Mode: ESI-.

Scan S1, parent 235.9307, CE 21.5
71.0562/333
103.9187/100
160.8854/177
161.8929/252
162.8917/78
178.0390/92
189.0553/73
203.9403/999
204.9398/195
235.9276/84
Reads as inorganic or metal-containing ion. The spectrum may be mixed. RT = 32.8 min

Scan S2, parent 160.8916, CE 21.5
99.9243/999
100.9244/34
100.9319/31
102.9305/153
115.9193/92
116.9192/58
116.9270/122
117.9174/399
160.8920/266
Reads as inorganic or metal-containing ion. The spectrum may be mixed. RT = 32.8 min

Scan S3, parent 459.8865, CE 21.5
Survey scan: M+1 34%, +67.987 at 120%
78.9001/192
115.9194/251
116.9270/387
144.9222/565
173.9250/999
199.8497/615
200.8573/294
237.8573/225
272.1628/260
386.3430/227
Reads as inorganic or metal-containing ion. RT = 32.8 min

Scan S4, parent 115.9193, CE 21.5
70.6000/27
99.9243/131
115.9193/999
Reads as inorganic or metal-containing ion. A better scan would help confirm this. RT = 32.8 min

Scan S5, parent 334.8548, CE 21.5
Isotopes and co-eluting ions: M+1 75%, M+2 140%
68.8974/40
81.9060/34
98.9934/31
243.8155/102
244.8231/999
Reads as inorganic or metal-containing ion. RT = 32.8 min

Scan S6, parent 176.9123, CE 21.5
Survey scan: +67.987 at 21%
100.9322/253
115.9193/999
Reads as inorganic or metal-containing ion. A better scan would help confirm this. RT = 32.8 min

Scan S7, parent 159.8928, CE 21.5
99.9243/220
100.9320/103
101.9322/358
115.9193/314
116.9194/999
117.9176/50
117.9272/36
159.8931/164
Reads as inorganic or metal-containing ion. The spectrum may be mixed. RT = 32.8 min

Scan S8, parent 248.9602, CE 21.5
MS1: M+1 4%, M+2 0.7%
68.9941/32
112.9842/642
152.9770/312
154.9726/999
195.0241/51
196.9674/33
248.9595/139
Reads as inorganic or metal-containing ion. RT = 32.8 min

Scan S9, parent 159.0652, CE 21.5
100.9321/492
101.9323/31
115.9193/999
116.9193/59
Reads as inorganic or metal-containing ion. The spectrum may be mixed. RT = 32.8 min

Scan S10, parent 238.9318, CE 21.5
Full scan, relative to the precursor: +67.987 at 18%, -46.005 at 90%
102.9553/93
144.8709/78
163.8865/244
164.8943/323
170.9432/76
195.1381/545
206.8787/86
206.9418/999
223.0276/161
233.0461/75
Reads as inorganic or metal-containing ion. RT = 32.9 min

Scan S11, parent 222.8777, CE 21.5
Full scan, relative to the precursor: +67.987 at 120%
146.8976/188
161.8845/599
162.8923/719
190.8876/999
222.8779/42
Reads as inorganic or metal-containing ion. RT = 32.9 min

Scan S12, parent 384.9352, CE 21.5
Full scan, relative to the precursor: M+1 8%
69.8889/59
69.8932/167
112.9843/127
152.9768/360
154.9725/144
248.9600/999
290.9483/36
Reads as inorganic or metal-containing ion. RT = 32.9 min

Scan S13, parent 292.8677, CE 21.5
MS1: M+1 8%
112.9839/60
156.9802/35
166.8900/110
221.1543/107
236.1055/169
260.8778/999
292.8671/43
Reads as inorganic or metal-containing ion. RT = 32.9 min

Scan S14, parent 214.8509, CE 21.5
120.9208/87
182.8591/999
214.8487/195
Reads as inorganic or metal-containing ion. A better scan would help confirm this. The spectrum may be mixed. RT = 32.9 min

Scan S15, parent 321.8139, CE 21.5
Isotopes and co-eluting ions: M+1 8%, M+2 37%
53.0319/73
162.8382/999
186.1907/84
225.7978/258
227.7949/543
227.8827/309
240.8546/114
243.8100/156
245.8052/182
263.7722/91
Reads as inorganic or metal-containing ion. RT = 32.9 min

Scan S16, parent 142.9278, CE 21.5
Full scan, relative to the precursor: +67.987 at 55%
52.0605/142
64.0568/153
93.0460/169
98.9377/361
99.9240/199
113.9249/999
Reads as inorganic or metal-containing ion. RT = 32.9 min

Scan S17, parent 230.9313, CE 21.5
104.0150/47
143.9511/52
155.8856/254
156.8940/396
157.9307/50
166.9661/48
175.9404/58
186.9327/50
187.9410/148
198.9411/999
Reads as inorganic or metal-containing ion. RT = 32.9 min

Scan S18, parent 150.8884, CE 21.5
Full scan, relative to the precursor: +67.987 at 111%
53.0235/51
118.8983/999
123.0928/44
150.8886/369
Reads as inorganic or metal-containing ion. A better scan would help confirm this. RT = 32.9 min

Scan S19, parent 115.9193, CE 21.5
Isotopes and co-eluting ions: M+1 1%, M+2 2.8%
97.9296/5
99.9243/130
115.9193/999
Reads as inorganic or metal-containing ion. A better scan would help confirm this. RT = 33.0 min

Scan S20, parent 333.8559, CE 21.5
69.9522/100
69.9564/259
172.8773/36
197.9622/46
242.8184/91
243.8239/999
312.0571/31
Reads as inorganic or metal-containing ion. RT = 33.0 min

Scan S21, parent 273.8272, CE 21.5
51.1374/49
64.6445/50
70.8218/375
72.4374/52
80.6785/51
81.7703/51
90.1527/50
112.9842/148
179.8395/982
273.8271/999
Reads as inorganic or metal-containing ion. A better scan would help confirm this. RT = 33.0 min

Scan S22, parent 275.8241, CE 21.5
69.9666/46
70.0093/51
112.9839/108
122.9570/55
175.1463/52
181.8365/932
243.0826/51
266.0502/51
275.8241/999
Reads as inorganic or metal-containing ion. A better scan would help confirm this. RT = 33.0 min

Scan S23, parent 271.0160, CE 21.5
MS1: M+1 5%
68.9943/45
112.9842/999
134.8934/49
Reads as inorganic or metal-containing ion. RT = 33.0 min

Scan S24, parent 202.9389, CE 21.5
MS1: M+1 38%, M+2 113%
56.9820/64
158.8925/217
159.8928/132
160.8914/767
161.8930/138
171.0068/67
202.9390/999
Reads as inorganic or metal-containing ion. RT = 33.0 min

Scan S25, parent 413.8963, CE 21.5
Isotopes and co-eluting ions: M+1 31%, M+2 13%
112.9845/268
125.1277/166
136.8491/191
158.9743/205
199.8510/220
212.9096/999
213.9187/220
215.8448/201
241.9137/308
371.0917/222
Reads as inorganic or metal-containing ion. RT = 33.0 min

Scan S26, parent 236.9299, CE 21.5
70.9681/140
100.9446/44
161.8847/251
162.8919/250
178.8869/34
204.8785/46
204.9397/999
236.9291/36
Reads as inorganic or metal-containing ion. RT = 33.0 min

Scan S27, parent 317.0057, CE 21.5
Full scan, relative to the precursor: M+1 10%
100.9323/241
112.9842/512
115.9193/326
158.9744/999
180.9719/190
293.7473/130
Reads as inorganic or metal-containing ion. RT = 33.0 min

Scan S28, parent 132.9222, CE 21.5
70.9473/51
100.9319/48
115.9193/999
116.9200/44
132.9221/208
Reads as inorganic or metal-containing ion. A better scan would help confirm this. RT = 33.0 min

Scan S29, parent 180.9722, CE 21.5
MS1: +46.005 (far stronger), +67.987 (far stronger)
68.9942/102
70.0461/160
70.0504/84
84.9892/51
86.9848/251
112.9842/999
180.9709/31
Reads as inorganic or metal-containing ion. RT = 33.0 min

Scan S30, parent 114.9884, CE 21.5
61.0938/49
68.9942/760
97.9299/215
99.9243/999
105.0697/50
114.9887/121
Reads as inorganic or metal-containing ion. A better scan would help confirm this. The spectrum may be mixed. RT = 33.0 min

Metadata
Source: Solanum lycopersicum
MS platform: Thermo Q Exactive Plus Orbitrap
Strain: Moneymaker
Treatment: control (no waterlogging)
Material: roots
Method: C30 reversed phase, negative mode
Extract: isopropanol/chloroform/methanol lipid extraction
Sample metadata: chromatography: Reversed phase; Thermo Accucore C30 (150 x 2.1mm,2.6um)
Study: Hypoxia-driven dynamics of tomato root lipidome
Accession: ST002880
